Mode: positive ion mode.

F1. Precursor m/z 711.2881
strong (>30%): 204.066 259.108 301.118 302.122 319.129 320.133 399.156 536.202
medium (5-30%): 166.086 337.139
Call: No formula scored well. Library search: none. Observed at 165 s.

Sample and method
Organism or sample type: Cucumis melo
Acquired on: Q Exactive
Study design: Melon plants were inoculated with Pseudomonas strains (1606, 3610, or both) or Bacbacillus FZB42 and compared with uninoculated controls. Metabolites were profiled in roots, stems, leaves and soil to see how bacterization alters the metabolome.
Material: leaf 6
Treatment: Bacillus FZB42
Title: bacterized plants
Accession: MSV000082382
